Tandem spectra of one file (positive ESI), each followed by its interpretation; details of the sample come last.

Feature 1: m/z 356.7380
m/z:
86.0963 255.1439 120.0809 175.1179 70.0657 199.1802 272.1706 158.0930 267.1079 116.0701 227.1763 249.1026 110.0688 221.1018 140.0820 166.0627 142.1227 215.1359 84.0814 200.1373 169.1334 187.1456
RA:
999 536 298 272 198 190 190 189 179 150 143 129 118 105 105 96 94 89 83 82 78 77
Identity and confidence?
Fragments with one fitting formula: 120.0809 C8H10N+, 116.0701 C5H10NO2+, 86.0963 C5H12N+, 84.0814 C5H10N+, 70.0657 C4H8N+. No formula scored well. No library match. It comes off at 214 s.

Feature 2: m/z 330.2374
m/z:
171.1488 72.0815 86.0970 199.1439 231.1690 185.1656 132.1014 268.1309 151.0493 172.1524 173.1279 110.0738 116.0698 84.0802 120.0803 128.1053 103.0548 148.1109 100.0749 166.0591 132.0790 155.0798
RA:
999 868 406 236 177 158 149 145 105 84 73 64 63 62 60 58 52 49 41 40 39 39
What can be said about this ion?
Ion C16H32N3O4+, likely [M+H]+ of C16H31N3O4; structure open. It comes off at 213 s.
Structure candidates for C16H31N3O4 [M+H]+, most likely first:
- Val-Val-Leu, CC(C)CC(NC(=O)C(NC(=O)C(N)C(C)C)C(C)C)C(=O)O, p=29%
- Val-Val-Ile, CCC(C)C(NC(=O)C(NC(=O)C(N)C(C)C)C(C)C)C(=O)O, p=18%
- other, p=53%
Fragment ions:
- m/z 72.0815 C4H10N+
- m/z 84.0802 C5H10N+
- m/z 86.0970 C5H12N+
- m/z 100.0749 C5H10NO+
- m/z 103.0548 C8H7+
- m/z 116.0698 C5H10NO2+
- m/z 120.0803 C8H10N+
- m/z 132.1014 C6H14NO2+
- m/z 151.0493 C7H7N2O2+
- m/z 171.1488 C9H19N2O+
- m/z 173.1279 C8H17N2O2+
- m/z 185.1656 C10H21N2O+
- m/z 199.1439 C10H19N2O2+
- m/z 231.1690 C11H23N2O3+ (loss of C5H9NO)

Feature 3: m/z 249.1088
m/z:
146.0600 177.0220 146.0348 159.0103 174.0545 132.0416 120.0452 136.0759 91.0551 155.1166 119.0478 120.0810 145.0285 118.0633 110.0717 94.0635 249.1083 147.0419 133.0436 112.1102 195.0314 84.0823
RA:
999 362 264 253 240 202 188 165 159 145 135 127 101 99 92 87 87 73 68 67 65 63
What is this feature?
Fragments with one fitting formula: 91.0551 C7H7+. No formula scored well. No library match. It comes off at 216 s.

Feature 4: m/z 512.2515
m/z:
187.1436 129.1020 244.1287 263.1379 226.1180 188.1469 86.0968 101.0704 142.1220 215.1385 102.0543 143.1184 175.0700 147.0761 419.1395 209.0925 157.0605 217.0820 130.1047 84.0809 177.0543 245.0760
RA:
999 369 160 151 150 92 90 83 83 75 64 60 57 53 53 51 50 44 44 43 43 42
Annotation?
Fragments with one fitting formula: 147.0761 C5H11N2O3+, 143.1184 C7H15N2O+, 102.0543 C4H8NO2+, 101.0704 C4H9N2O+, 86.0968 C5H12N+. No formula scored well. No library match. It comes off at 207 s.

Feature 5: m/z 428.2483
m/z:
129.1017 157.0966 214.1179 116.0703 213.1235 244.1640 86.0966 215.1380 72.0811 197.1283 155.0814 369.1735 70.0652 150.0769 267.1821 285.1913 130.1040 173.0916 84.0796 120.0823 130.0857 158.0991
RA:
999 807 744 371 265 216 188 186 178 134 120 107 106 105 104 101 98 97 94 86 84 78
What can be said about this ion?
Best ion formula, uncertain: C19H34N5O6+. It comes off at 202 s.
Fragment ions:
- m/z 70.0652 C4H8N+
- m/z 72.0811 C4H10N+
- m/z 86.0966 C5H12N+
- m/z 116.0703 C5H10NO2+
- m/z 129.1017 C6H13N2O+
- m/z 130.0857 C6H12NO2+
- m/z 155.0814 C7H11N2O2+
- m/z 157.0966 C7H13N2O2+
- m/z 173.0916 C7H13N2O3+
- m/z 197.1283 C10H17N2O2+
- m/z 213.1235 C10H17N2O3+
- m/z 214.1179 C9H16N3O3+
- m/z 267.1821 C13H23N4O2+
- m/z 285.1913 C13H25N4O3+

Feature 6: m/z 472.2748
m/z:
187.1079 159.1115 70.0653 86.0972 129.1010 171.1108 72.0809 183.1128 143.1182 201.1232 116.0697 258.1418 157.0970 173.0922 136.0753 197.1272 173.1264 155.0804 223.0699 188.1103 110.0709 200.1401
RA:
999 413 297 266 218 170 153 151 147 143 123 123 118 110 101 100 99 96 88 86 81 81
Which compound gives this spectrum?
Ion C21H38N5O7+, likely [M+H]+ of C21H37N5O7; structure open. Class: Polypeptides. This scan alone may not settle the call. It comes off at 197 s.
Fragment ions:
- m/z 70.0653 C4H8N+
- m/z 72.0809 C4H10N+
- m/z 86.0972 C5H12N+
- m/z 110.0709 C5H8N3+
- m/z 136.0753 C8H10NO+
- m/z 143.1182 C7H15N2O+
- m/z 157.0970 C7H13N2O2+
- m/z 173.0922 C7H13N2O3+
- m/z 183.1128 C9H15N2O2+
- m/z 187.1079 C8H15N2O3+
- m/z 197.1272 C8H15N5O+•
- m/z 200.1401 C9H18N3O2+
- m/z 201.1232 C9H17N2O3+
- m/z 258.1418 C6H20N5O6+

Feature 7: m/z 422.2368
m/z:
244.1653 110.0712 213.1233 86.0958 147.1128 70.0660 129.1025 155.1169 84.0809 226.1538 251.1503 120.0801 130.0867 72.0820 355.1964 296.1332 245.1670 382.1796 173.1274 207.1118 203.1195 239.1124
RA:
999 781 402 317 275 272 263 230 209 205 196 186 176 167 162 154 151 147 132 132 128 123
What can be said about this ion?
Fragments with one fitting formula: 147.1128 C6H15N2O2+, 130.0867 C6H12NO2+, 129.1025 C6H13N2O+, 120.0801 C8H10N+, 86.0958 C5H12N+, 84.0809 C5H10N+, 70.0660 C4H8N+. No formula scored well. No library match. It comes off at 205 s.

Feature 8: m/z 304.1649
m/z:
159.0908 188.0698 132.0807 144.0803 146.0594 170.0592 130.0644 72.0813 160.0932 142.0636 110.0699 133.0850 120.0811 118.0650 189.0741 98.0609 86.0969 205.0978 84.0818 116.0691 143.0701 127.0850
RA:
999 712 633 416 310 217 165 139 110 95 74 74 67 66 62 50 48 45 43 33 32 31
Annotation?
[M+H]+ of C16H21N3O3; a weak lead is Val-trp, CC(C)C(N)C(=O)NC(Cc1c[nH]c2ccccc12)C(=O)O or something close to it. Class: Carboxylic acids and derivatives. It comes off at 205 s.
Structure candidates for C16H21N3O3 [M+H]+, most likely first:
- Val-trp, CC(C)C(N)C(=O)NC(Cc1c[nH]c2ccccc12)C(=O)O, p=60%
- 2-(2-aminopentanoylamino)-3-(1H-indol-3-yl)propanoic acid, CCCC(N)C(=O)NC(Cc1c[nH]c2ccccc12)C(=O)O, p=7%
- tryptophylvaline, CC(C)C(NC(=O)C(N)Cc1c[nH]c2ccccc12)C(=O)O, p=4%
- other, p=29%
Fragment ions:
- m/z 72.0813 C4H10N+
- m/z 84.0818 C5H10N+
- m/z 86.0969 C5H12N+
- m/z 98.0609 C5H8NO+
- m/z 118.0650 C8H8N+
- m/z 120.0811 C8H10N+
- m/z 130.0644 C9H8N+
- m/z 132.0807 C9H10N+
- m/z 144.0803 C10H10N+
- m/z 146.0594 C9H8NO+
- m/z 159.0908 C10H11N2+
- m/z 170.0592 C11H8NO+
- m/z 188.0698 C11H10NO2+
- m/z 205.0978 C11H13N2O2+ (loss of C5H9NO)

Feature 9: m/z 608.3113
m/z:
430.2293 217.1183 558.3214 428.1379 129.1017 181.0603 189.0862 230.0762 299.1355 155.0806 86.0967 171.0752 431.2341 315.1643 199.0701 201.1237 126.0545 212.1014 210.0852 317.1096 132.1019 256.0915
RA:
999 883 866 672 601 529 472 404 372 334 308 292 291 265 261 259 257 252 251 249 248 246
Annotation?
Fragments with one fitting formula: 86.0967 C5H12N+. No formula scored well. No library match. It comes off at 215 s.

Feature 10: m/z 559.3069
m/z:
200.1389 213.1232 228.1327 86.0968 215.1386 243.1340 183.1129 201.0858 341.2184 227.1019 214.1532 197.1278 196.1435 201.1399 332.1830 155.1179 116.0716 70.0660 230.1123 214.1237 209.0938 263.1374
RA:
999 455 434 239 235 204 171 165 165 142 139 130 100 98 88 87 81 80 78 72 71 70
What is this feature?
Ion C24H43N6O9+, likely [M+H]+ of C24H42N6O9; structure open. It comes off at 218 s.
Fragment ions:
- m/z 70.0660 C4H8N+
- m/z 86.0968 C5H12N+
- m/z 155.1179 C8H15N2O+
- m/z 183.1129 C9H15N2O2+
- m/z 196.1435 C10H18N3O+
- m/z 197.1278 C10H17N2O2+
- m/z 200.1389 C9H18N3O2+
- m/z 213.1232 C10H17N2O3+
- m/z 215.1386 C10H19N2O3+
- m/z 227.1019 C10H15N2O4+
- m/z 228.1327 C8H16N6O2+•

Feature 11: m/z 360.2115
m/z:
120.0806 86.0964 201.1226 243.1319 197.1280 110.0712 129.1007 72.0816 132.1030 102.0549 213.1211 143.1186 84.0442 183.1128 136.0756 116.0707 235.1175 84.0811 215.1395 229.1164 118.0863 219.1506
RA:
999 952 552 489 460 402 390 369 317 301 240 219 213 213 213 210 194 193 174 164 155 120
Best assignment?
Ion C16H30N3O6+, likely [M+H]+ of C16H29N3O6; structure open. It comes off at 206 s.
Fragment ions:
- m/z 72.0816 C4H10N+
- m/z 84.0442 C4H6NO+
- m/z 84.0811 C5H10N+
- m/z 86.0964 C5H12N+
- m/z 102.0549 C4H8NO2+
- m/z 110.0712 C5H8N3+
- m/z 116.0707 C5H10NO2+
- m/z 118.0863 C5H12NO2+
- m/z 120.0806 C8H10N+
- m/z 136.0756 C8H10NO+
- m/z 143.1186 C7H15N2O+
- m/z 183.1128 C9H15N2O2+
- m/z 197.1280 C10H17N2O2+
- m/z 201.1226 C9H17N2O3+
- m/z 215.1395 C10H19N2O3+
- m/z 235.1175 C10H19O6+

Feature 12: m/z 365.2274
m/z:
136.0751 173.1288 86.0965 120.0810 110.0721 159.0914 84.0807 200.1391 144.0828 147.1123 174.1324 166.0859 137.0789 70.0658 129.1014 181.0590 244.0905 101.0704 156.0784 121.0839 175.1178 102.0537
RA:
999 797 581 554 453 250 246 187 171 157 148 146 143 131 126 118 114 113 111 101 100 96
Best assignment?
Fragments with one fitting formula: 159.0914 C10H11N2+, 147.1123 C6H15N2O2+, 120.0810 C8H10N+, 101.0704 C4H9N2O+, 86.0965 C5H12N+, 84.0807 C5H10N+, 70.0658 C4H8N+. Tentative formulas, best first: C16H33N2O7+ 0.19. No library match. It comes off at 209 s.

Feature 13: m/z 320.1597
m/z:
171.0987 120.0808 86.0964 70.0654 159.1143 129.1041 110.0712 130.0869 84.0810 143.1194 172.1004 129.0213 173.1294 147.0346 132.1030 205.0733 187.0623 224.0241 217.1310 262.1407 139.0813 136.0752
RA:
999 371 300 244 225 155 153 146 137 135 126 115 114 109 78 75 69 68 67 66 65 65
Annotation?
Best ion formula, uncertain: C16H22N3O4+. This scan alone may not settle the call. It comes off at 201 s.

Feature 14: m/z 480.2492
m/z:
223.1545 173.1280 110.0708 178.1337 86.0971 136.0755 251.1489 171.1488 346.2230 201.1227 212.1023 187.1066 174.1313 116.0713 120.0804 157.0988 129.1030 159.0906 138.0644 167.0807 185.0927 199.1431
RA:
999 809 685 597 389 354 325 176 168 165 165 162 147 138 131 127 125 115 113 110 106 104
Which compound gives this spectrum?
Fragments with one fitting formula: 129.1030 C6H13N2O+, 120.0804 C8H10N+, 116.0713 C5H10NO2+, 110.0708 C5H8N3+, 86.0971 C5H12N+. Tentative formulas, best first: C27H34N3O5+ 0.38. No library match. It comes off at 207 s.

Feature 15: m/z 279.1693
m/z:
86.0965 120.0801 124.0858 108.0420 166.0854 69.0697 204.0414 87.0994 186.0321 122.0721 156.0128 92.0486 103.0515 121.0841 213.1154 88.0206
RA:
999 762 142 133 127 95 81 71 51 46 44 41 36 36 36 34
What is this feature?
[M+H]+ of C15H22N2O3; a weak lead is H-Ile-Phe, CCC(C)C(N)C(=O)NC(Cc1ccccc1)C(=O)O or something close to it. Class: Carboxylic acids and derivatives. It comes off at 213 s.
Structure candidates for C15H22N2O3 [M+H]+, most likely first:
- H-Ile-Phe, CCC(C)C(N)C(=O)NC(Cc1ccccc1)C(=O)O, p=26%
- H-Leu-Phe-OH, CC(C)CC(N)C(=O)NC(Cc1ccccc1)C(=O)O, p=7%
- other, p=67%
Fragment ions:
- m/z 69.0697 C5H9+
- m/z 86.0965 C5H12N+
- m/z 92.0486 C6H6N+
- m/z 120.0801 C8H10N+
- m/z 166.0854 C9H12NO2+

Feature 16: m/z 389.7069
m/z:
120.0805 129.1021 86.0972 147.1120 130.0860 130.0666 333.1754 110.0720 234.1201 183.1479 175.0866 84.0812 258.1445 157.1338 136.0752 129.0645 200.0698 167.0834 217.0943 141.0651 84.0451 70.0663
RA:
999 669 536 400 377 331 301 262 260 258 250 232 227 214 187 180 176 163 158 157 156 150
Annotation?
Fragments with one fitting formula: 157.1338 C8H17N2O+, 147.1120 C6H15N2O2+, 141.0651 C6H9N2O2+, 120.0805 C8H10N+, 86.0972 C5H12N+, 84.0812 C5H10N+, 84.0451 C4H6NO+. No formula scored well. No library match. It comes off at 202 s.

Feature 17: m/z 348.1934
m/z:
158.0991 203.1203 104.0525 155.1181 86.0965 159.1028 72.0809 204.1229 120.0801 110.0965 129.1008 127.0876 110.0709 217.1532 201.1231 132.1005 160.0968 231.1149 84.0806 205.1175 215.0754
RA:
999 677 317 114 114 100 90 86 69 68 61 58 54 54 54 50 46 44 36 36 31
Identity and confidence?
[M+H]+ of C15H29N3O4S; a weak lead is Met-Val-Val, CSCCC(N)C(=O)NC(C(=O)NC(C(=O)O)C(C)C)C(C)C or something close to it. Class: Carboxylic acids and derivatives. It comes off at 204 s.
Structure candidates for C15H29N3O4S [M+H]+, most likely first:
- Met-Val-Val, CSCCC(N)C(=O)NC(C(=O)NC(C(=O)O)C(C)C)C(C)C, p=55%
- other, p=45%
Fragment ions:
- m/z 72.0809 C4H10N+
- m/z 86.0965 C5H12N+
- m/z 104.0525 C4H10NS+
- m/z 110.0709 C5H8N3+
- m/z 110.0965 C7H12N+
- m/z 120.0801 C8H10N+
- m/z 127.0876 C6H11N2O+
- m/z 155.1181 C8H15N2O+
- m/z 158.0991 C8H16NS+
- m/z 160.0968 C7H14NO3+
- m/z 201.1231 C9H17N2O3+
- m/z 203.1203 C9H19N2OS+
- m/z 231.1149 C10H19N2O2S+

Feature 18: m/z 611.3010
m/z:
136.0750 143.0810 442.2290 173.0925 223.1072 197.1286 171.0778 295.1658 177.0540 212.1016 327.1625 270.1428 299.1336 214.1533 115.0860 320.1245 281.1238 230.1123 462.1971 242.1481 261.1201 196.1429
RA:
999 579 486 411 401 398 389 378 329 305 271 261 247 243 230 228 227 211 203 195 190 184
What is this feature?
Ion C27H43N6O10+, likely [M+H]+ of C27H42N6O10; structure open. Class: Polypeptides. It comes off at 212 s.
Fragment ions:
- m/z 115.0860 C5H11N2O+
- m/z 136.0750 C8H10NO+
- m/z 143.0810 C6H11N2O2+
- m/z 173.0925 C7H13N2O3+
- m/z 177.0540 C10H9O3+
- m/z 196.1429 C8H16N6+•
- m/z 197.1286 C10H17N2O2+
- m/z 212.1016 C7H12N6O2+•
- m/z 223.1072 C11H15N2O3+
- m/z 242.1481 C9H18N6O2+•
- m/z 261.1201 C9H17N4O5+
- m/z 320.1245 C15H18N3O5+
- m/z 327.1625 C9H23N6O7+
- m/z 442.2290 C19H32N5O7+
- m/z 462.1971 C21H28N5O7+

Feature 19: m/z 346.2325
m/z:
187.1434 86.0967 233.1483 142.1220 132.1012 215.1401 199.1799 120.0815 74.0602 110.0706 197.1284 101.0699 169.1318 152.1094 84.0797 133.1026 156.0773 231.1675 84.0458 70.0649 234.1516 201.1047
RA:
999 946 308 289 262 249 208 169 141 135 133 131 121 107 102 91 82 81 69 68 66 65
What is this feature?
[M+H]+ of C16H31N3O5; a weak lead is Thr-Leu-Ile, CCC(C)C(NC(=O)C(CC(C)C)NC(=O)C(N)C(C)O)C(=O)O or something close to it. Class: Polypeptides. It comes off at 220 s.
Fragment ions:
- m/z 70.0649 C4H8N+
- m/z 74.0602 C3H8NO+
- m/z 86.0967 C5H12N+
- m/z 110.0706 C5H8N3+
- m/z 120.0815 C8H10N+
- m/z 132.1012 C6H14NO2+
- m/z 142.1220 C8H16NO+
- m/z 156.0773 C6H10N3O2+
- m/z 187.1434 C9H19N2O2+
- m/z 197.1284 C10H17N2O2+
- m/z 199.1799 C11H23N2O+
- m/z 215.1401 C10H19N2O3+
- m/z 233.1483 C10H21N2O4+

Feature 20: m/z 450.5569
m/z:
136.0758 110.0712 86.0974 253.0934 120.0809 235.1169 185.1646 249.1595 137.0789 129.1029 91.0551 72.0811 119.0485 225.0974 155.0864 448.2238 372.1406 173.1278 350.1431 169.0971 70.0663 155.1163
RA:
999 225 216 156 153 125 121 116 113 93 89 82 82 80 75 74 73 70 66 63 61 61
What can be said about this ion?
Fragments with one fitting formula: 155.0864 C12H11+, 129.1029 C6H13N2O+, 120.0809 C8H10N+, 91.0551 C7H7+, 72.0811 C4H10N+. No formula scored well. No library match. It comes off at 205 s.

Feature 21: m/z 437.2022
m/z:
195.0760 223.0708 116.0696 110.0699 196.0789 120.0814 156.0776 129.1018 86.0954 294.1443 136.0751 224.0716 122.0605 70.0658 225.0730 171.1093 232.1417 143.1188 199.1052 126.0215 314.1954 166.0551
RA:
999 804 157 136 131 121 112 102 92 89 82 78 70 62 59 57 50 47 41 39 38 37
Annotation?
Best ion formula, uncertain: C20H29N4O7+. It comes off at 199 s.
Fragment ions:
- m/z 70.0658 C4H8N+
- m/z 120.0814 C8H10N+
- m/z 122.0605 C7H8NO+
- m/z 129.1018 C6H13N2O+
- m/z 136.0751 C8H10NO+
- m/z 143.1188 C7H15N2O+
- m/z 156.0776 C6H10N3O2+
- m/z 195.0760 C9H11N2O3+
- m/z 223.0708 C10H11N2O4+
- m/z 294.1443 C14H20N3O4+

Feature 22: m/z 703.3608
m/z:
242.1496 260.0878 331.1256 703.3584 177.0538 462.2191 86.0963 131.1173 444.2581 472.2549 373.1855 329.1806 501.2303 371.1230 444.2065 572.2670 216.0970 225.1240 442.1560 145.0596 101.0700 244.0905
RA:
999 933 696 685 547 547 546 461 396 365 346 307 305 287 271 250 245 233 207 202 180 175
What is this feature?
Fragments with one fitting formula: 101.0700 C4H9N2O+, 86.0963 C5H12N+. Tentative formulas, best first: C41H47N6O5+ 0.24. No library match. It comes off at 203 s.

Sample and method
Species: Acinonyx jubatus
MS platform: maXis
Health: unhealthy
Material: feces
Method: C18 positive ESI maXis
Time: Day 1
Study: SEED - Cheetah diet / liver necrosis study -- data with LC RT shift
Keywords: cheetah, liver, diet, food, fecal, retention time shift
